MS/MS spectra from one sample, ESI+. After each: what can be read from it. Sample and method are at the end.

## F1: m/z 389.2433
90.055 ... 3% <C3H8NO2+>; 96.027 ... 3%; 128.035 ... 3%; 132.080 ... 25% <C9H10N+>; 133.083 ... 3%; 143.075 ... 3%; 144.080 ... 17% <C10H10N+>; 145.083 ... 2%; 146.025 ... 2%; 146.044 ... 17% <C5H8NO4+>; 146.060 ... 23% <C9H8NO+>; 171.094 ... 2%; 188.069 ... 39% <C11H10NO2+>; 189.074 ... 9%; 191.955 ... 2%; 202.180 ... 2% <C11H24NO2+>; 217.100 ... 2%; 231.109 ... 3%; 258.176 ... 5%; 277.123 ... 5%; 343.236 ... 5%; 389.244 ... 100%
Call: Ion C22H33N2O4+, likely [M+H]+ of C22H32N2O4; structure open. A better scan would help confirm this. Confidence 0.82. tR 186 s.
Ranked candidates for C22H32N2O4 [M+H]+: O=C(CCCCCCCCCCO)NC(Cc1c[nH]c2ccccc12)C(=O)O: 34%; CC(O)CCCCCCCCC(=O)NC(Cc1c[nH]c2ccccc12)C(=O)O (in silico): 3%; something else: 63%

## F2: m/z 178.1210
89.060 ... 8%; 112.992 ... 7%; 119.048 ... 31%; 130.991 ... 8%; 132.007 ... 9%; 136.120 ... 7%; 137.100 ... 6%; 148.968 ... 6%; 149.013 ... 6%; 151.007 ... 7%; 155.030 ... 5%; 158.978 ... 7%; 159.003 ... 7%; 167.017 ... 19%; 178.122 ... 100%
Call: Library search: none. No formula scored well. Mass differences fit C3H9N to 119.048. tR 211 s.

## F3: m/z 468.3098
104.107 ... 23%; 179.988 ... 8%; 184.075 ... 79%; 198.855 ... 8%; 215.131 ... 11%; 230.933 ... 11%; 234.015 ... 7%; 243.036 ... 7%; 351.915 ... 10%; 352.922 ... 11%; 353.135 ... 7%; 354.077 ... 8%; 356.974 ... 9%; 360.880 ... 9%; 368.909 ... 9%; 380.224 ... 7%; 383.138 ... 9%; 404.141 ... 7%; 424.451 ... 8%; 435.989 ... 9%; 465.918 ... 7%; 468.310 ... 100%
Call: The ion is C22H47NO7P+. A better scan would help confirm this. tR 222 s.

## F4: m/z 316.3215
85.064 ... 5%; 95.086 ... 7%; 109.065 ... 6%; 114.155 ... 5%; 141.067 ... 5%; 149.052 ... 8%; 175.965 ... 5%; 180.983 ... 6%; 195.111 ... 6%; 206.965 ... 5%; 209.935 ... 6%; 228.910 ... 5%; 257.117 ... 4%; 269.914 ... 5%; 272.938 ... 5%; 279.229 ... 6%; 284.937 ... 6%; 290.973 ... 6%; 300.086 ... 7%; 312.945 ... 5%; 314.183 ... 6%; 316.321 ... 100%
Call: Tentative composition C19H42NO2+. A better scan would help confirm this. tR 240 s.

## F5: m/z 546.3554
104.106 ... 48%; 124.999 ... 12% <C2H6O4P+>; 146.983 ... 10% <C4H4O4P+>; 184.074 ... 100% <C5H15NO4P+>; 185.076 ... 8%; 216.976 ... 4%; 275.033 ... 5%; 339.294 ... 7%; 340.294 ... 9%; 363.296 ... 6%; 368.730 ... 7%; 430.270 ... 6% <C22H41NO5P+>; 444.105 ... 5%; 485.261 ... 8%; 491.757 ... 6%; 507.234 ... 6%; 513.281 ... 7%; 518.343 ... 7%; 526.309 ... 5%; 526.494 ... 8%; 544.338 ... 22%; 546.351 ... 92% <precursor>
Call: Likely the lipid LPC 20:3 (C28H52NO7P, [M+H]+). Confidence 0.74. tR 271 s.

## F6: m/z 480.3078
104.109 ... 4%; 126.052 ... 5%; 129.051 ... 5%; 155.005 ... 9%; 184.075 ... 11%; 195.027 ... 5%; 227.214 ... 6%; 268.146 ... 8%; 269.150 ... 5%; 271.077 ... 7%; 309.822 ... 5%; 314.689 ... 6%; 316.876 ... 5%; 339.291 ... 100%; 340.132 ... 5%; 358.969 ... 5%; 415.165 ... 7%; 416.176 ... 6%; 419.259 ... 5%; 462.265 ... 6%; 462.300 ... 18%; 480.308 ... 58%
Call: The ion is C23H47NO7P+. tR 277 s.

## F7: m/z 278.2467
81.069 ... 8% <C6H9+>; 95.085 ... 6% <C7H11+>; 109.100 ... 29% <C8H13+>; 123.115 ... 12%; 135.117 ... 7% <C10H15+>; 137.131 ... 10%; 149.027 ... 6%; 149.129 ... 16%; 153.129 ... 5%; 154.121 ... 8%; 163.146 ... 10%; 172.060 ... 5%; 173.133 ... 5%; 177.134 ... 5%; 177.163 ... 11% <C13H21+>; 178.171 ... 6%; 187.146 ... 7%; 190.163 ... 6%; 243.209 ... 11%; 261.222 ... 52% <C18H29O+ (NH3 lost)>; 263.228 ... 5%; 278.249 ... 100% <precursor>
Call: Tentative composition C18H32NO+. A better scan would help confirm this. Confidence 0.83. tR 317 s.

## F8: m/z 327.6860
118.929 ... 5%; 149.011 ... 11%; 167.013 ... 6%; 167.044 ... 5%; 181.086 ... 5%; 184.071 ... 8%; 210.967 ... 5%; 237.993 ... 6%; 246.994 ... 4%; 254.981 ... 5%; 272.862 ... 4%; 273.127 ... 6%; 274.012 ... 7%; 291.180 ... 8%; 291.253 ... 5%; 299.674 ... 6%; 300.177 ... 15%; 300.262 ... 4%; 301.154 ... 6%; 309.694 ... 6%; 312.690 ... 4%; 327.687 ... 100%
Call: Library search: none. No formula scored well. tR 329 s.

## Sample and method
Species: Mus musculus
Instrument: maXis
Run details: health: autism spectrum disorder model
Title: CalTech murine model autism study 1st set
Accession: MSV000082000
